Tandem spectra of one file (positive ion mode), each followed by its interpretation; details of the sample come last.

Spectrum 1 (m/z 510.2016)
(324.136;10000) [C15H22N3O3S+ (loss of C7H10N2O4)]  (466.211;3379) [C21H32N5O5S+ (loss of CO2)]  (276.135;3154) [C14H18N3O3+]  (438.220;3022) [C21H32N3O7+ (loss of CN2S)]  (106.065;2864) [C7H8N+]  (325.137;2035)  (350.119;1980)  (99.090;1914) [C5H11N2+]  (448.198;1892)  (174.058;1371) [C7H12NO2S+]  (248.137;1316)  (467.213;1234)  (510.195;1119) [C22H32N5O7S+ (precursor)]  (307.109;938)  (160.042;916) [C6H10NO2S+]  (189.067;916)  (128.053;905) [C6H10NS+]  (439.218;740) [C20H31N4O7+ (loss of C2HNS)]
-> Ion formula probably C22H32N5O7S+. Estimated probability 0.56. tR 167 s.

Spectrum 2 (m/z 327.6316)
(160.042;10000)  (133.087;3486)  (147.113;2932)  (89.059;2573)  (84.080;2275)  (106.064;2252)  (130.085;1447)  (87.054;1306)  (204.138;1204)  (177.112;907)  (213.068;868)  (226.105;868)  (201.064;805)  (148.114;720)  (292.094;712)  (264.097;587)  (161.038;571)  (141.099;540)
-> By mass alone: 89.059 C4H9O2+, 84.080 C5H10N+. Commonly read as 89.059 (polyethylene glycol unit), 84.080 (lysine or pipecolate immonium), though other structures fit. Formula: undetermined. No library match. tR 163 s.

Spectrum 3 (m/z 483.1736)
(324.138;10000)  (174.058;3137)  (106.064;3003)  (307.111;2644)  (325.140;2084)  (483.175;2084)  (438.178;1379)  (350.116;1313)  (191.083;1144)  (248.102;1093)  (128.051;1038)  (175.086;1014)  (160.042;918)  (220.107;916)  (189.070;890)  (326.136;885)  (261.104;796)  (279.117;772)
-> By mass alone: 106.064 C7H8N+. Formula: undetermined. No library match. tR 163 s.

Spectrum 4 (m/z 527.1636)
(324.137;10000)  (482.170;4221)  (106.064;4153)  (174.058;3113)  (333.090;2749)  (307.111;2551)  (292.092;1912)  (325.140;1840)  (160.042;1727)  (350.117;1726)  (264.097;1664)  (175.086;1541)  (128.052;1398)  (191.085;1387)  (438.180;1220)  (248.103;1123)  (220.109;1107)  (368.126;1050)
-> By mass alone: 106.064 C7H8N+. Formula: undetermined. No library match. tR 165 s.

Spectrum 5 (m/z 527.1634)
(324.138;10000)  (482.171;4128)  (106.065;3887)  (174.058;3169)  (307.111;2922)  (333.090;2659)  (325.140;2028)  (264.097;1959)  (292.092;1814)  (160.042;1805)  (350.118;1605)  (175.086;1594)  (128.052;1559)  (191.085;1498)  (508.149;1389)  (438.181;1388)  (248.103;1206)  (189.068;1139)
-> By mass alone: 106.065 C7H8N+. Formula: undetermined. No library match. tR 164 s.

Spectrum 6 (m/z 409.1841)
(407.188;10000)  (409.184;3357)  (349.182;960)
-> Ion formula probably C16H34KO9+. Another ion of the same compound would help confirm this. Much of the strong signal is not assigned to this ion. tR 167 s.

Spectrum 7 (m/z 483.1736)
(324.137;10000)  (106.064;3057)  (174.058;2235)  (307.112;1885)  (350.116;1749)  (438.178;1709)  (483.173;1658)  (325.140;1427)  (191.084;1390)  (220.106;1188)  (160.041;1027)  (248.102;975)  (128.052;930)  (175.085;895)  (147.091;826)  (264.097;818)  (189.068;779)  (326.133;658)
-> By mass alone: 147.091 C9H11N2+, 106.064 C7H8N+. Formula: undetermined. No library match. tR 165 s.

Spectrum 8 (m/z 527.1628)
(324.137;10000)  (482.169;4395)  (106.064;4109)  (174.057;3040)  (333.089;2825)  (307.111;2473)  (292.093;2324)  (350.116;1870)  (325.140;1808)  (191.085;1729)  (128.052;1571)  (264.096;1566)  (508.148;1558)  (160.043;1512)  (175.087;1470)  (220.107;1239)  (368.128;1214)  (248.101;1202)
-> By mass alone: 106.064 C7H8N+. Formula: undetermined. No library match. tR 166 s.

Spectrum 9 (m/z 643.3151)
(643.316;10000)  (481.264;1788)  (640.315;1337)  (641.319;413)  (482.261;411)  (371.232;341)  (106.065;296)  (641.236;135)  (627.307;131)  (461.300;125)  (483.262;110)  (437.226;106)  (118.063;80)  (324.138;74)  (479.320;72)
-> Ion formula probably C26H52NaO16+. This scan alone may not settle the call. tR 168 s.

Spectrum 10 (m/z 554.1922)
(324.138;10000)  (106.063;3059)  (99.092;2859) [C5H11N2+]  (174.058;2076) [C7H12NO2S+]  (350.118;1913)  (117.100;1548)  (248.143;1494)  (276.133;1494) [C14H18N3O3+]  (325.142;1421)  (539.252;1293)  (278.143;1129)  (151.086;1093) [C8H11N2O+]  (466.212;1093) [C21H32N5O5S+ (loss of C2O4)]  (510.202;1075) [C22H32N5O7S+ (loss of CO2)]  (89.107;1020) [C4H13N2+]  (100.074;1020)  (368.120;1002) [C14H18N5O7+ (loss of C9H14O2S)]  (175.087;947) [C10H11N2O+]
-> Ion C23H32N5O9S+, likely [M+H]+ of C23H31N5O9S; structure open. This scan alone may not settle the call. Estimated probability 0.75. tR 163 s.
Structure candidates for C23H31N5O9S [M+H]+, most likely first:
CCN(CCNC(=O)NC(C(=O)NC(C(=O)O)C1NC(C(=O)O)C(C)(C)S1)c1ccccc1)C(=O)C(=O)O (0.20)
none of these (0.80)

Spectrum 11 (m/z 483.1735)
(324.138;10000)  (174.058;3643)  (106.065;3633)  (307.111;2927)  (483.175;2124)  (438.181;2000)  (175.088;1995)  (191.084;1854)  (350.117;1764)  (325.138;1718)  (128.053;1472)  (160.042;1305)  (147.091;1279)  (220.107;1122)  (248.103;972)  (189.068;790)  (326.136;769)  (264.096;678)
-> By mass alone: 147.091 C9H11N2+, 106.065 C7H8N+. Formula: undetermined. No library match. tR 164 s.

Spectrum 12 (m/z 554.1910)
(324.138;10000)  (276.134;3247) [C14H18N3O3+]  (106.064;2866) [C7H8N+]  (466.213;2507) [C21H32N5O5S+ (loss of C2O4)]  (99.091;2327) [C5H11N2+]  (438.218;1761) [C20H32N5O4S+ (loss of C3O5)]  (117.100;1742)  (307.111;1661)  (554.193;1509) [C23H32N5O9S+ (precursor)]  (248.139;1448) [C13H18N3O2+]  (325.141;1364)  (320.127;1295)  (174.057;1234)  (492.196;1165) [C23H30N3O9+ (loss of H2N2S)]  (350.116;995) [C16H20N3O4S+]  (326.135;908) [C14H20N3O6+]  (333.090;901)  (448.201;841)
-> Ion C23H32N5O9S+, likely [M+H]+ of C23H31N5O9S; structure open. Class: Carboxylic acids and derivatives. Estimated probability 0.81. tR 167 s.
Structure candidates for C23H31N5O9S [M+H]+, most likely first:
CCN(CCNC(=O)NC(C(=O)NC(C(=O)O)C1NC(C(=O)O)C(C)(C)S1)c1ccccc1)C(=O)C(=O)O (0.28)
none of these (0.72)

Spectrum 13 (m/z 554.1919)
(324.137;10000) [C15H22N3O3S+]  (276.134;4065) [C14H18N3O3+]  (466.212;3875) [C21H32N5O5S+ (loss of C2O4)]  (106.065;3652) [C7H8N+]  (248.139;2113) [C13H18N3O2+]  (325.140;1968)  (438.219;1929) [C20H32N5O4S+ (loss of C3O5)]  (99.091;1812) [C5H11N2+]  (554.190;1595) [C23H32N5O9S+ (precursor)]  (117.101;1436) [C5H13N2O+]  (174.057;1356) [C7H12NO2S+]  (307.112;1157)  (175.086;1094) [C10H11N2O+]  (368.127;1078) [C16H22N3O5S+ (loss of C7H10N2O4)]  (492.189;1022) [C22H30N5O6S+ (loss of CH2O3)]  (448.199;975) [C21H30N5O4S+ (loss of C2H2O5)]  (100.075;942) [C5H10NO+]  (350.116;917) [C16H20N3O4S+]
-> Ion C23H32N5O9S+, likely [M+H]+ of C23H31N5O9S; structure open. Class: Carboxylic acids and derivatives. Estimated probability 0.81. tR 168 s.
Structure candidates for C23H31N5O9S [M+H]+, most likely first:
CCN(CCNC(=O)NC(C(=O)NC(C(=O)O)C1NC(C(=O)O)C(C)(C)S1)c1ccccc1)C(=O)C(=O)O (0.28)
none of these (0.72)

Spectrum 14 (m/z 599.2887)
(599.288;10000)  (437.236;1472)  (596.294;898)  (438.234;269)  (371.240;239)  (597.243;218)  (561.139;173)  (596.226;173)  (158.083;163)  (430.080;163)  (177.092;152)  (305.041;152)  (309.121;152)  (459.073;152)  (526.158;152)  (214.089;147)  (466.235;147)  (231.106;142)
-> Composition C24H48NaO15+; not identified further. Another ion of the same compound would help confirm this. tR 164 s.

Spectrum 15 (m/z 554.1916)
(324.137;10000)  (106.064;3931) [C7H8N+]  (276.134;3918) [C14H18N3O3+]  (466.211;3389) [C21H32N5O5S+ (loss of C2O4)]  (99.091;2527) [C5H11N2+]  (248.139;2487) [C13H18N3O2+]  (325.141;1903)  (117.102;1898) [C5H13N2O+]  (438.217;1732) [C20H32N5O4S+ (loss of C3O5)]  (307.113;1678)  (554.192;1379) [C23H32N5O9S+ (precursor)]  (174.057;1249) [C7H12NO2S+]  (492.193;1169) [C22H30N5O6S+ (loss of CH2O3)]  (350.117;1127)  (320.124;1004)  (175.087;883) [C10H11N2O+]  (333.091;872)  (368.129;809)
-> Ion C23H32N5O9S+, likely [M+H]+ of C23H31N5O9S; structure open. Class: Carboxylic acids and derivatives. Estimated probability 0.81. tR 169 s.
Structure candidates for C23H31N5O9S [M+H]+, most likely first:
CCN(CCNC(=O)NC(C(=O)NC(C(=O)O)C1NC(C(=O)O)C(C)(C)S1)c1ccccc1)C(=O)C(=O)O (0.28)
none of these (0.72)

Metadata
Source: Homo sapiens
Acquired on: maXis
Study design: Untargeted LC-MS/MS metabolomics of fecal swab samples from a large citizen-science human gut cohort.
Material: feces
Clinical group: unhealthy (not otherwise specified)
Extract: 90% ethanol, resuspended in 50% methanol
Data set: AmericanGut3K dataset
Keywords: Fecal
